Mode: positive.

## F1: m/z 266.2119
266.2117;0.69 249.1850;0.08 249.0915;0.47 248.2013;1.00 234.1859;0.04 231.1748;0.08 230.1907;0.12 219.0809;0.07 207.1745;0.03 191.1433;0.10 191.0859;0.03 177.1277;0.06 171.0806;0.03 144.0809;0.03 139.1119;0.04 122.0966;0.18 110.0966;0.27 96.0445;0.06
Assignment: C16H28NO2+; most likely C16H27NO2 as [M+H]+. No structure assigned. Elutes at 5.9 min.
Fragment ions: 96.0445 = C5H6NO+ (C11H22O lost); 110.0966 = C7H12N+ (C9H16O2 lost); 122.0966 = C8H12N+ (C8H16O2 lost); 139.1119 = C9H15O+ (C7H13NO lost); 177.1277 = C12H17O+ (C4H11NO lost); 191.1433 = C13H19O+ (C3H9NO lost); 230.1907 = C16H24N+ (2 H2O lost); 231.1748 = C16H23O+ (H2O + NH3 lost); 248.2013 = C16H26NO+ (H2O lost); 249.1850 = C16H25O2+ (NH3 lost); 266.2117 = C16H28NO2+ (precursor)

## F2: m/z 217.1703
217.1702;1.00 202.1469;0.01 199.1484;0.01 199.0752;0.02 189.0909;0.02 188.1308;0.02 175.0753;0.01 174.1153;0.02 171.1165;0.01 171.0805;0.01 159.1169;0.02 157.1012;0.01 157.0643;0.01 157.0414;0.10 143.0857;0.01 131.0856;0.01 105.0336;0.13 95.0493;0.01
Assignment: Small ions: 171.1165 C13H15+, 159.1169 C12H15+, 157.1012 C12H13+, 143.0857 C11H11+, 131.0856 C10H11+. Elutes at 6.1 min.

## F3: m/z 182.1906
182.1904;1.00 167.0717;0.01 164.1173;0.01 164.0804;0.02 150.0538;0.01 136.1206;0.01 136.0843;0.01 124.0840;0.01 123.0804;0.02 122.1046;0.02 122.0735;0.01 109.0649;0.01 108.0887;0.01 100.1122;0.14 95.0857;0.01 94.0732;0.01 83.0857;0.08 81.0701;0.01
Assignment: Composition C12H24N+; not identified further. A better scan would help confirm this. Elutes at 6.1 min.
Fragment ions: 81.0701 = C6H9+ (C6H15N lost); 83.0857 = C6H11+ (C6H13N lost); 95.0857 = C7H11+ (C5H13N lost); 100.1122 = C6H14N+ (C6H10 lost); 182.1904 = C12H24N+ (precursor)

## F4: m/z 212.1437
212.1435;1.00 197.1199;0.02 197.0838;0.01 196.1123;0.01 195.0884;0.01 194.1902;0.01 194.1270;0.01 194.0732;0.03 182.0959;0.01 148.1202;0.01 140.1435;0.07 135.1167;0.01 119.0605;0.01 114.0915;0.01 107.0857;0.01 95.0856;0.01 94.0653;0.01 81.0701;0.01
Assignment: C15H18N+; most likely C15H17N as [M+H]+. No structure assigned. Elutes at 6.1 min.

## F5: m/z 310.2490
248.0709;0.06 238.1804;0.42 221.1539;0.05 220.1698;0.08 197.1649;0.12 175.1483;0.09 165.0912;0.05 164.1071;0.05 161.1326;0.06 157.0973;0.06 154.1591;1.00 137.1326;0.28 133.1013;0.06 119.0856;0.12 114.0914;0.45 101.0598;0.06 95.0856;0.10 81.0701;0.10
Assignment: Candidate ion formulas, none certain: C17H32N3O2+, score 0.57. Under C17H32N3O2+: fragments: 238.1804 C14H24NO2+, 221.1539 C14H21O2+, 220.1698 C14H22NO+, 197.1649 C11H21N2O+, 175.1483 C13H19+, 165.0912 C10H13O2+, 164.1071 C10H14NO+, 161.1326 C12H17+, 157.0973 C7H13N2O2+, 154.1591 C10H20N+, 137.1326 C10H17+, 133.1013 C10H13+, 119.0856 C9H11+, 114.0914 C6H12NO+, 101.0598 C5H9O2+, 95.0856 C7H11+, 81.0701 C6H9+. Elutes at 6.3 min.

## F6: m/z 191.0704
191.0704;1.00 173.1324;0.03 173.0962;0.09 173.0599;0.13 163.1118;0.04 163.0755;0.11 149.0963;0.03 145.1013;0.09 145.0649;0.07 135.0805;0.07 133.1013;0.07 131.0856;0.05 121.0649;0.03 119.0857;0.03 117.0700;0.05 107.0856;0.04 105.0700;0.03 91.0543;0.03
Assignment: Tentative composition C11H11O3+. Elutes at 6.4 min.
Fragment ions: 91.0543 = C7H7+ (C4H4O3 lost); 105.0700 = C8H9+ (C3H2O3 lost); 107.0856 = C8H11+ (C3O3 lost); 117.0700 = C9H9+ (C2H2O3 lost); 119.0857 = C9H11+ (C2O3 lost); 121.0649 = C8H9O+ (C3H2O2 lost); 135.0805 = C9H11O+ (C2O2 lost); 145.0649 = C10H9O+ (CH2O2 lost); 163.0755 = C10H11O2+ (CO lost); 173.0599 = C11H9O2+ (H2O lost); 191.0704 = C11H11O3+ (precursor)

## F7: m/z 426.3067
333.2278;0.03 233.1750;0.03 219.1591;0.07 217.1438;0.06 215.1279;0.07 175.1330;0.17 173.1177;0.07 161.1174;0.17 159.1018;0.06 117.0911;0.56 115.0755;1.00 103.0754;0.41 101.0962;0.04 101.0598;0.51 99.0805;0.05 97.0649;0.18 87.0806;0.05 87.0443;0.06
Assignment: C20H44NO8+; most likely C20H40O8 as [M+NH4]+. No structure assigned. Elutes at 6.4 min.
Fragment ions: 87.0443 = C4H7O2+; 87.0806 = C5H11O+; 97.0649 = C6H9O+; 99.0805 = C6H11O+; 101.0598 = C5H9O2+; 103.0754 = C5H11O2+; 115.0755 = C6H11O2+; 117.0911 = C6H13O2+; 159.1018 = C8H15O3+; 161.1174 = C8H17O3+; 173.1177 = C9H17O3+; 175.1330 = C9H19O3+; 215.1279 = C11H19O4+; 217.1438 = C11H21O4+; 219.1591 = C11H23O4+

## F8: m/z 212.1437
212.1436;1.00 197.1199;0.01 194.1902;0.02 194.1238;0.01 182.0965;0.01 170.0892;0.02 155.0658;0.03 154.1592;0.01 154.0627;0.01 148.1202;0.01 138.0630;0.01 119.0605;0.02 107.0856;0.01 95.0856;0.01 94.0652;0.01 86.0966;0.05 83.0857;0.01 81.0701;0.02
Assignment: Tentative composition C15H18N+. Elutes at 6.5 min.

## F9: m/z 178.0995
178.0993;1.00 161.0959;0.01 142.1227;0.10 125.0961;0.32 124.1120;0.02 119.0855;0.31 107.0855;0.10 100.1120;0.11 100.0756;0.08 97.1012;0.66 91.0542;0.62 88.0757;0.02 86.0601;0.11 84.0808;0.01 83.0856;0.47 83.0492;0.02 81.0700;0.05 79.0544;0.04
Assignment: [M+H]+ of C8H16ClNO; best candidate, uncertain: 8-chlorooctanamide, NC(=O)CCCCCCCCl. Elutes at 6.6 min.
Possible structures for C8H16ClNO [M+H]+ (probability): 8-chlorooctanamide, NC(=O)CCCCCCCCl: 0.62; something else: 0.38
Fragment ions: 79.0544 = C6H7+ (C2H10ClNO lost); 81.0700 = C6H9+ (C2H8ClNO lost); 83.0856 = C6H11+ (C2H6ClNO lost); 86.0601 = C4H8NO+ (C4H9Cl lost); 97.1012 = C7H13+ (CH4ClNO lost); 100.0756 = C5H10NO+ (C3H7Cl lost); 100.1120 = C6H14N+ (C2H3ClO lost); 142.1227 = C8H16NO+ (HCl lost); 178.0993 = C8H17ClNO+ (precursor)

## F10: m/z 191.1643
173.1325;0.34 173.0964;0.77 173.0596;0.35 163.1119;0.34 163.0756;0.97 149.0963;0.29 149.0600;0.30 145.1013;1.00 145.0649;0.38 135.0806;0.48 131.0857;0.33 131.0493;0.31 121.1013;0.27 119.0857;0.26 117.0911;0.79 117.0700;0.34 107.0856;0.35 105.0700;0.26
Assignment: C10H23O3+; most likely C10H22O3 as [M+H]+. No structure assigned. Elutes at 6.7 min.

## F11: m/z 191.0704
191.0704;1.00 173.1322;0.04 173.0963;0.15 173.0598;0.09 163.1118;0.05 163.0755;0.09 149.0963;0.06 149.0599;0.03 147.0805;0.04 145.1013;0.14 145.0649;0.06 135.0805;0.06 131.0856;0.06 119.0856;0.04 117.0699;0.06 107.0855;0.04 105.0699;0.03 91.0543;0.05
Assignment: Tentative composition C11H11O3+. Elutes at 6.8 min.
Fragment ions: 91.0543 = C7H7+ (C4H4O3 lost); 105.0699 = C8H9+ (C3H2O3 lost); 107.0855 = C8H11+ (C3O3 lost); 117.0699 = C9H9+ (C2H2O3 lost); 119.0856 = C9H11+ (C2O3 lost); 135.0805 = C9H11O+ (C2O2 lost); 145.0649 = C10H9O+ (CH2O2 lost); 147.0805 = C10H11O+ (CO2 lost); 149.0599 = C9H9O2+ (C2H2O lost); 163.0755 = C10H11O2+ (CO lost); 173.0598 = C11H9O2+ (H2O lost); 191.0704 = C11H11O3+ (precursor)

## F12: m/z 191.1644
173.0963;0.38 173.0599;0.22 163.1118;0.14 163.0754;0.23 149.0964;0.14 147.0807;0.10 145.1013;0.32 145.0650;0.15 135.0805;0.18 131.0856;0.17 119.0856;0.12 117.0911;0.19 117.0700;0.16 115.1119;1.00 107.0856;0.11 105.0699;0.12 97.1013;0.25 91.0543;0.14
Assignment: Tentative composition C10H23O3+. Elutes at 6.8 min.

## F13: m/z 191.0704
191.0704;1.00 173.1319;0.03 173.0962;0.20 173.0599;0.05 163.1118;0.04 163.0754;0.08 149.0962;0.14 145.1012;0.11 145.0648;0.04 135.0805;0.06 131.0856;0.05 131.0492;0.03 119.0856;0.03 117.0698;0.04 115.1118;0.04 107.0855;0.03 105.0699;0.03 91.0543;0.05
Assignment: Tentative composition C11H11O3+. Elutes at 6.9 min.

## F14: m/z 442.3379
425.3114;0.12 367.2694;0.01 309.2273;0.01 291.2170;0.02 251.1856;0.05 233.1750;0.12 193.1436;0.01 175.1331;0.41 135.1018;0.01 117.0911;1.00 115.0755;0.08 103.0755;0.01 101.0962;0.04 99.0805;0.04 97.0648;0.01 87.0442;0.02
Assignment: [M+NH4]+ of C21H44O8; best candidate, uncertain: PPG (7), CC(O)COC(C)COC(C)COC(C)COC(C)COC(C)COC(C)CO. Likely class: Organooxygen compounds. Elutes at 6.9 min.
Possible structures for C21H44O8 [M+NH4]+ (probability): PPG (7), CC(O)COC(C)COC(C)COC(C)COC(C)COC(C)COC(C)CO: 0.67; CC(O)COCC(C)OCC(C)OCC(C)OCC(C)OCC(C)OCC(C)O: 0.04; something else: 0.29
Fragment ions: 99.0805 = C6H11O+; 115.0755 = C6H11O2+; 117.0911 = C6H13O2+; 175.1331 = C9H19O3+; 233.1750 = C12H25O4+; 251.1856 = C12H27O5+ (C9H21NO3 lost); 425.3114 = C21H45O8+ (NH3 lost)

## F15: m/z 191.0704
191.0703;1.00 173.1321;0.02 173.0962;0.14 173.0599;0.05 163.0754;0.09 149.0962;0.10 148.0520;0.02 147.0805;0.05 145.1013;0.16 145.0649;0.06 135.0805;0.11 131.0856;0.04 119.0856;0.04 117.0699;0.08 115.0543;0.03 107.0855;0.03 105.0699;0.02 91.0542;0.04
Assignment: Composition C11H11O3+; not identified further. Elutes at 7.0 min.
Fragment ions: 91.0542 = C7H7+ (C4H4O3 lost); 105.0699 = C8H9+ (C3H2O3 lost); 107.0855 = C8H11+ (C3O3 lost); 115.0543 = C9H7+ (C2H4O3 lost); 117.0699 = C9H9+ (C2H2O3 lost); 119.0856 = C9H11+ (C2O3 lost); 135.0805 = C9H11O+ (C2O2 lost); 145.0649 = C10H9O+ (CH2O2 lost); 147.0805 = C10H11O+ (CO2 lost); 148.0520 = C9H8O2+•; 163.0754 = C10H11O2+ (CO lost); 173.0599 = C11H9O2+ (H2O lost); 191.0703 = C11H11O3+ (precursor)

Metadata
Source given for the study: environmental samples
Mass spectrometer: Q Exactive
Study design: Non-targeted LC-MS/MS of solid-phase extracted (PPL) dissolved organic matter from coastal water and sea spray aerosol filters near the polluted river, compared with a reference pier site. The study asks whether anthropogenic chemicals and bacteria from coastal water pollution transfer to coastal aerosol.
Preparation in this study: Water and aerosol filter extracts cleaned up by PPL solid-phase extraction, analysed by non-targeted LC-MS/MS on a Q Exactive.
Material: aerosol filter extract
Study: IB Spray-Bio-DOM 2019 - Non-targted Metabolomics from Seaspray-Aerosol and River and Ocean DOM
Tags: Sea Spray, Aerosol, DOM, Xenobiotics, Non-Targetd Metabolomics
